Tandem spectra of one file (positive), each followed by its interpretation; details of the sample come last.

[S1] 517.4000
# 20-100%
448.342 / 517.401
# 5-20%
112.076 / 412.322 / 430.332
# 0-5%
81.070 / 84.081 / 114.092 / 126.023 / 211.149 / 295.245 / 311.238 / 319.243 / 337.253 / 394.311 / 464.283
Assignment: Low-mass fragments fit 112.076 C6H10NO+, 84.081 C5H10N+. RT 6.0 min.

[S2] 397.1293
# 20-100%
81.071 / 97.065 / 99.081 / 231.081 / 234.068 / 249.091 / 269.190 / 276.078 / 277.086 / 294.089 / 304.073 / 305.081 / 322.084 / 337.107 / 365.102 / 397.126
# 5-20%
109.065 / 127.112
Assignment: Precursor loses CH4O to 365.102. Tentative formulas, best first: C22H21O7+ 0.73. If C22H21O7+: assigned ions: 365.102 C21H17O6+, 337.107 C20H17O5+, 305.081 C19H13O4+, 277.086 C18H13O3+, 249.091 C17H13O2+, 231.081 C17H11O+, 109.065 C7H9O+, 99.081 C6H11O+, 97.065 C6H9O+, 81.071 C6H9+. RT 6.7 min.

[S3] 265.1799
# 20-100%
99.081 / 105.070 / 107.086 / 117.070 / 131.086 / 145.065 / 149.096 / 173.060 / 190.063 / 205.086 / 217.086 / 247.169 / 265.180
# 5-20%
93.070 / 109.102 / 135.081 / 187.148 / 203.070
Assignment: Ion formula C16H25O3+; adduct and structure open. RT 5.5 min.
Peak formulas, by exact mass: 93.070 = C7H9+; 99.081 = C6H11O+; 105.070 = C8H9+; 107.086 = C8H11+; 109.102 = C8H13+; 117.070 = C9H9+; 131.086 = C10H11+; 135.081 = C9H11O+; 145.065 = C10H9O+; 149.096 = C10H13O+; 187.148 = C14H19+; 247.169 = C16H23O2+; 265.180 = C16H25O3+ precursor

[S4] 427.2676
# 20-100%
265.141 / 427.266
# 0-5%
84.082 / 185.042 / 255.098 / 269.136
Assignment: Ion formula probably C21H40NaO7+. Another ion of the same compound would help confirm this. RT 6.0 min.
Peak formulas, by exact mass: 185.042 = C6H10NaO5+; 265.141 = C13H22NaO4+; 427.266 = C21H40NaO7+ precursor

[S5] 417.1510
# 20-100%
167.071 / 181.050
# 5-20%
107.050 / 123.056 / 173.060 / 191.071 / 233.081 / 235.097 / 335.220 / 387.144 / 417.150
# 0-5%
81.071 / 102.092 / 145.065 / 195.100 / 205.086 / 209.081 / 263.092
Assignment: Tentative formulas, best first: C17H25N2O10+ 0.54. If right, neutral C17H24N2O10, [M+H]+. If C17H25N2O10+: fragment formulas: 235.097 C13H15O4+, 233.081 C13H13O4+, 209.081 C11H13O4+, 191.071 C11H11O3+, 181.050 C9H9O4+, 173.060 C11H9O2+, 167.071 C9H11O3+, 123.056 C6H7N2O+, 107.050 C7H7O+. RT 6.2 min.

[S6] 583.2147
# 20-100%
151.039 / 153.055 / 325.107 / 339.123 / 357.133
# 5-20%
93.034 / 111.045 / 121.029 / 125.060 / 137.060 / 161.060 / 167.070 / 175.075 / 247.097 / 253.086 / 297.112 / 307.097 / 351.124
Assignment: Ion formula probably C31H35O11+. RT 5.8 min.
Peak formulas, by exact mass: 93.034 = C6H5O+; 111.045 = C6H7O2+; 121.029 = C7H5O2+; 125.060 = C7H9O2+; 137.060 = C8H9O2+; 151.039 = C8H7O3+; 153.055 = C8H9O3+; 161.060 = C10H9O2+; 167.070 = C9H11O3+; 175.075 = C11H11O2+; 247.097 = C14H15O4+; 253.086 = C16H13O3+; 297.112 = C18H17O4+; 307.097 = C19H15O4+; 325.107 = C19H17O5+; 339.123 = C20H19O5+; 351.124 = C21H19O5+; 357.133 = C20H21O6+

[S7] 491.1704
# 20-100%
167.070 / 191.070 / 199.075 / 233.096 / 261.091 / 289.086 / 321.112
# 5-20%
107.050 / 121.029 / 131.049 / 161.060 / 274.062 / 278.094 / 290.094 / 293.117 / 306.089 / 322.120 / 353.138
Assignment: Ion C28H27O8+, likely [M+H]+ of C28H26O8; structure open. RT 6.7 min.
Peak formulas, by exact mass: 107.050 = C7H7O+; 121.029 = C7H5O2+; 131.049 = C9H7O+; 161.060 = C10H9O2+; 167.070 = C9H11O3+; 191.070 = C11H11O3+; 199.075 = C13H11O2+; 233.096 = C17H13O+; 261.091 = C18H13O2+; 278.094 = C18H14O3+•; 289.086 = C19H13O3+; 290.094 = C19H14O3+•; 293.117 = C19H17O3+; 306.089 = C19H14O4+•; 321.112 = C20H17O4+; 353.138 = C21H21O5+

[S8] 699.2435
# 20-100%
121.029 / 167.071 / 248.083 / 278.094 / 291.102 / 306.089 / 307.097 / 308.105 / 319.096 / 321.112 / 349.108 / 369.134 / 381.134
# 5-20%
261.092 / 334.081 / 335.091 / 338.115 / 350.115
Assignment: Tentative formulas, best first: C39H39O12+ 0.65. If right, neutral C39H38O12, [M+H]+. If C39H39O12+: fragment formulas: 381.134 C22H21O6+, 369.134 C21H21O6+, 349.108 C21H17O5+, 335.091 C20H15O5+, 321.112 C20H17O4+, 319.096 C20H15O4+, 307.097 C19H15O4+, 291.102 C19H15O3+, 261.092 C18H13O2+, 167.071 C9H11O3+, 121.029 C7H5O2+. RT 6.7 min.

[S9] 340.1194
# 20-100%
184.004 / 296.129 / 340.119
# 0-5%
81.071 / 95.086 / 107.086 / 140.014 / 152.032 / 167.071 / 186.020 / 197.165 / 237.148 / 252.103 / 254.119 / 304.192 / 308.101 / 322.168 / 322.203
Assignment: Precursor loses CO2 to 296.129. Tentative formulas, best first: C19H18NO5+ 0.75; C14H23NNaO5S+ 0.09. If right, neutral C19H17NO5, [M+H]+. RT 6.0 min.

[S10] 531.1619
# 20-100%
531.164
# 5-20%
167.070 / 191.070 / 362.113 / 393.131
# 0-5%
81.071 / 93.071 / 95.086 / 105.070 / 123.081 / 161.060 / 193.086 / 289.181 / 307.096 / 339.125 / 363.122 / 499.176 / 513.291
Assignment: Low-mass fragments fit 123.081 C8H11O+, 105.070 C8H9+, 95.086 C7H11+, 93.071 C7H9+, 81.071 C6H9+. RT 6.8 min.

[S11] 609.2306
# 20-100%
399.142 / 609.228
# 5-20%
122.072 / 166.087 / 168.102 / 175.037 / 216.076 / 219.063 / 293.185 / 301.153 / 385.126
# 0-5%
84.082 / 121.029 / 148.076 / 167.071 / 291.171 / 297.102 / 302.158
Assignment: Low-mass fragments fit 122.072 C6H8N3+, 84.082 C5H10N+. Often a marker: 84.082 (lysine or pipecolate immonium); isomers are possible. RT 6.7 min.

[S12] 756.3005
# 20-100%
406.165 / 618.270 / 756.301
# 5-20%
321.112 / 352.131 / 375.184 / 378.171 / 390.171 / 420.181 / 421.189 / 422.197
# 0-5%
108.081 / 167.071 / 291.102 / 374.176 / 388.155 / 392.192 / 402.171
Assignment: Low-mass fragments fit 108.081 C7H10N+. Tentative formulas, best first: C42H46NO12+ 0.23. RT 6.1 min.

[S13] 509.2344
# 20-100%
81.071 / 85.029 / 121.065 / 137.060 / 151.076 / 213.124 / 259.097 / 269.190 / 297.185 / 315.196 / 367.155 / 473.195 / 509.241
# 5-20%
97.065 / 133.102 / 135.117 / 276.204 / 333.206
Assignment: Low-mass fragments fit 135.117 C10H15+, 133.102 C10H13+, 121.065 C8H9O+, 97.065 C6H9O+, 85.029 C4H5O2+, 81.071 C6H9+. RT 5.8 min.

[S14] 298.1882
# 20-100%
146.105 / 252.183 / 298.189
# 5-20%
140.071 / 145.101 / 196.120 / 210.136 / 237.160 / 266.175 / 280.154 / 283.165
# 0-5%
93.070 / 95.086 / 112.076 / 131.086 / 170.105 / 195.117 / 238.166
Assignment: Precursor loses CH2O2 to 252.183, C2H4O2 to 238.166. Low-mass fragments fit 145.101 C11H13+, 131.086 C10H11+, 112.076 C6H10NO+, 95.086 C7H11+, 93.070 C7H9+. RT 6.4 min.

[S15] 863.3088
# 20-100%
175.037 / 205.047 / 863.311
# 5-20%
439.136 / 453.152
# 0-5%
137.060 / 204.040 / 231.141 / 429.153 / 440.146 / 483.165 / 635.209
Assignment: Ion formula probably C43H52NaO17+. RT 6.0 min.
Structure candidates for C43H52O17 [M+Na]+, most likely first: 0.30 COc1cc(C(O)C(CO)Oc2c(OC)cc(C(O)C(CO)Oc3c(OC)cc(C4OCC5C(c6cc(OC)c(O)c(OC)c6)OCC45)cc3OC)cc2OC)ccc1O; 0.23 5'-Methoxyhedyotisol A, COc1cc(C(O)C(CO)Oc2c(OC)cc(C3OCC4C(c5cc(OC)c(OC(CO)C(O)c6cc(OC)c(O)c(OC)c6)c(OC)c5)OCC34)cc2OC)ccc1O; 0.04 COc1ccc(C(O)C(CO)Oc2c(OC)cc(C3OCC4C(c5cc(OC)c(OC(CO)C(O)c6cc(OC)c(O)c(OC)c6)c(OC)c5)OCC34)cc2OC)cc1O; 0.43 other
Peak formulas, by exact mass: 175.037 = C8H8NaO3+; 205.047 = C9H10NaO4+; 453.152 = C23H26NaO8+; 863.311 = C43H52NaO17+ precursor

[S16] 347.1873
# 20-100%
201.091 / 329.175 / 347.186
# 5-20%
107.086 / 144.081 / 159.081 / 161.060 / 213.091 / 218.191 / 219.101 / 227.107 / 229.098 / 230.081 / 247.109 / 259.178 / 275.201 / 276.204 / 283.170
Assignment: [M+H]+ of C20H26O5; a weak lead is CC(O)(CO)c1ccc2c(c1)C(=O)CC1C(C)(C(=O)O)CCCC21C or something close to it. RT 5.7 min.
Structure candidates for C20H26O5 [M+H]+, most likely first: 0.25 CC(O)(CO)c1ccc2c(c1)C(=O)CC1C(C)(C(=O)O)CCCC21C; 0.75 other
Peak formulas, by exact mass: 107.086 = C8H11+; 159.081 = C11H11O+; 161.060 = C10H9O2+; 201.091 = C13H13O2+; 213.091 = C14H13O2+; 219.101 = C13H15O3+; 227.107 = C15H15O2+; 275.201 = C18H27O2+; 283.170 = C19H23O2+; 329.175 = C20H25O4+; 347.186 = C20H27O5+ precursor

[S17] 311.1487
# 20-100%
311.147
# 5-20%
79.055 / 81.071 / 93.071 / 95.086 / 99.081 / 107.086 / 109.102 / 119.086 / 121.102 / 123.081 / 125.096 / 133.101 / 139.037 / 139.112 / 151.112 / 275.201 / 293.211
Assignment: Low-mass fragments fit 139.112 C9H15O+, 133.101 C10H13+, 125.096 C8H13O+, 123.081 C8H11O+, 121.102 C9H13+, 119.086 C9H11+, 109.102 C8H13+, 107.086 C8H11+, 99.081 C6H11O+, 95.086 C7H11+, 93.071 C7H9+, 81.071 C6H9+, 79.055 C6H7+. RT 6.5 min.

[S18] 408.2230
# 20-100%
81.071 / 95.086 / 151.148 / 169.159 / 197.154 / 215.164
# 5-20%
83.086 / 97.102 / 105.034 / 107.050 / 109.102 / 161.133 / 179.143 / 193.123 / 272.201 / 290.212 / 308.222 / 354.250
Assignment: Ion formula probably C18H34NO9+. RT 5.7 min.
Peak formulas, by exact mass: 81.071 = C6H9+; 83.086 = C6H11+; 95.086 = C7H11+; 97.102 = C7H13+; 105.034 = C7H5O+; 107.050 = C7H7O+; 109.102 = C8H13+; 151.148 = C11H19+; 161.133 = C12H17+; 169.159 = C11H21O+; 179.143 = C12H19O+; 193.123 = C12H17O2+; 197.154 = C12H21O2+; 215.164 = C12H23O3+

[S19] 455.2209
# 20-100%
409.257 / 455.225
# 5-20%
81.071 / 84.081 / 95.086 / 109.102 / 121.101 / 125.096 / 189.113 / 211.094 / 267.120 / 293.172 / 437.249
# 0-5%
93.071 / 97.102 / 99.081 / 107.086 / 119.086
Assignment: Low-mass fragments fit 125.096 C8H13O+, 121.101 C9H13+, 119.086 C9H11+, 109.102 C8H13+, 107.086 C8H11+, 99.081 C6H11O+, 97.102 C7H13+, 95.086 C7H11+, 93.071 C7H9+, 84.081 C5H10N+, 81.071 C6H9+. Often a marker: 84.081 (lysine or pipecolate immonium); isomers are possible. RT 6.8 min.

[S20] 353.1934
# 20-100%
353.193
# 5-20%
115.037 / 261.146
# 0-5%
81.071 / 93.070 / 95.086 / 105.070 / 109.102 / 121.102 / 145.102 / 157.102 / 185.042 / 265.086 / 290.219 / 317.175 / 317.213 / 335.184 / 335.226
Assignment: Ion formula probably C17H30NaO6+. RT 6.3 min.
Peak formulas, by exact mass: 81.071 = C6H9+; 93.070 = C7H9+; 95.086 = C7H11+; 105.070 = C8H9+; 109.102 = C8H13+; 115.037 = C3H8NaO3+; 121.102 = C9H13+; 145.102 = C11H13+; 157.102 = C12H13+; 185.042 = C6H10NaO5+; 261.146 = C14H22NaO3+; 335.184 = C17H28NaO5+; 353.193 = C17H30NaO6+ precursor

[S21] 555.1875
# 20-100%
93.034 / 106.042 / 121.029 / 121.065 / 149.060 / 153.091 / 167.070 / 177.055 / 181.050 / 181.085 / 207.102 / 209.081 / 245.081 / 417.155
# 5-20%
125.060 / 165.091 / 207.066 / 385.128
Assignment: Ion formula probably C29H31O11+. Another ion of the same compound would help confirm this. RT 6.6 min.
Peak formulas, by exact mass: 93.034 = C6H5O+; 106.042 = C7H6O+•; 121.029 = C7H5O2+; 121.065 = C8H9O+; 125.060 = C7H9O2+; 149.060 = C9H9O2+; 153.091 = C9H13O2+; 165.091 = C10H13O2+; 167.070 = C9H11O3+; 177.055 = C10H9O3+; 181.050 = C9H9O4+; 181.085 = C10H13O3+; 207.066 = C11H11O4+; 207.102 = C12H15O3+; 209.081 = C11H13O4+; 245.081 = C14H13O4+; 385.128 = C21H21O7+; 417.155 = C22H25O8+

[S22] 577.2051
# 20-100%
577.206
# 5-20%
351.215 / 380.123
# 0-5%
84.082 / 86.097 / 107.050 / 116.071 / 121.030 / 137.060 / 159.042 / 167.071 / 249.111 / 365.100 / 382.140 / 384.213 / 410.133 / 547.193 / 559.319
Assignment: Low-mass fragments fit 116.071 C5H10NO2+, 107.050 C7H7O+, 86.097 C5H12N+, 84.082 C5H10N+. RT 5.6 min.

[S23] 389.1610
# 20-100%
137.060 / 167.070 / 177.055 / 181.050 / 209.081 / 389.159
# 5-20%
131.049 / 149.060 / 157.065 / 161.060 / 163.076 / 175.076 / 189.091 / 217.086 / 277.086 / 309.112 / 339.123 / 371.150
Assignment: Ion C21H25O7+, likely [M+H]+ of C21H24O7; structure open. Likely class: Furanoid lignans. RT 5.5 min.
Structure candidates for C21H24O7 [M+H]+, most likely first: 0.12 Medioresil, COc1cc(C2OCC3C(c4cc(OC)c(O)c(OC)c4)OCC23)ccc1O; 0.11 COc1cc(CC2COCC2C(=O)c2cc(OC)c(O)c(OC)c2)ccc1O (in silico); 0.77 other
Peak formulas, by exact mass: 131.049 = C9H7O+; 137.060 = C8H9O2+; 149.060 = C9H9O2+; 157.065 = C11H9O+; 161.060 = C10H9O2+; 163.076 = C10H11O2+; 167.070 = C9H11O3+; 175.076 = C11H11O2+; 177.055 = C10H9O3+; 181.050 = C9H9O4+; 189.091 = C12H13O2+; 209.081 = C11H13O4+; 217.086 = C13H13O3+; 277.086 = C18H13O3+; 309.112 = C19H17O4+; 339.123 = C20H19O5+; 371.150 = C21H23O6+; 389.159 = C21H25O7+ precursor

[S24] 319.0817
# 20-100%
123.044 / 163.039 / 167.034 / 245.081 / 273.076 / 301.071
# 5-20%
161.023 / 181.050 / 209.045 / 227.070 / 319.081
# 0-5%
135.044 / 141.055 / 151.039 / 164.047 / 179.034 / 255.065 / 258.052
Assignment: [M+H]+ of C16H14O7; best candidate, uncertain: COc1cc(O)c2c(c1)OC(c1ccc(O)c(O)c1)C(O)C2=O. RT 5.6 min.
Structure candidates for C16H14O7 [M+H]+, most likely first: 0.57 COc1cc(O)c2c(c1)OC(c1ccc(O)c(O)c1)C(O)C2=O; 0.11 Cc1c(O)cc2c(c1O)C(=O)C(O)C(c1ccc(O)c(O)c1)O2; 0.05 Cc1c(O)cc(O)c2c1OC(c1ccc(O)c(O)c1)C(O)C2=O; 0.27 other
Peak formulas, by exact mass: 123.044 = C7H7O2+; 161.023 = C9H5O3+; 163.039 = C9H7O3+; 167.034 = C8H7O4+; 181.050 = C9H9O4+; 209.045 = C10H9O5+; 227.070 = C14H11O3+; 245.081 = C14H13O4+; 273.076 = C15H13O5+; 301.071 = C16H13O6+; 319.081 = C16H15O7+ precursor

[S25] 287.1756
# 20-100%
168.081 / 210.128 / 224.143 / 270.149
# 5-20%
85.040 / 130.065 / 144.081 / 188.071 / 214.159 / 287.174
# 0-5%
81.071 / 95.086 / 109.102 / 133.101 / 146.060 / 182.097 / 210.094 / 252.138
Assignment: [M+H]+ of C17H22N2O2, probably CCCCCC1NC(C(=O)O)Cc2c1[nH]c1ccccc21. Likely class: Harmala alkaloids. RT 5.5 min.
Structure candidates for C17H22N2O2 [M+H]+, most likely first: 0.71 CCCCCC1NC(C(=O)O)Cc2c1[nH]c1ccccc21; 0.29 other
Peak formulas, by exact mass: 85.040 = C3H5N2O+; 109.102 = C8H13+; 130.065 = C9H8N+ indolylmethyl (quinolinium); 144.081 = C10H10N+; 168.081 = C12H10N+; 182.097 = C13H12N+; 188.071 = C11H10NO2+; 210.128 = C15H16N+; 214.159 = C15H20N+; 224.143 = C16H18N+; 252.138 = C17H18NO+; 270.149 = C17H20NO2+; 287.174 = C17H23N2O2+ precursor

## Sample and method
Source: Mus musculus
Instrument: Q Exactive
Preparation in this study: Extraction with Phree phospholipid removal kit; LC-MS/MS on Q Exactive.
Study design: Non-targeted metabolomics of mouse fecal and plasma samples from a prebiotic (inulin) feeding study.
Extract: Phree phospholipid removal kit
Treatment: inulin prebiotic
Study: Plasma and Fecal Samples
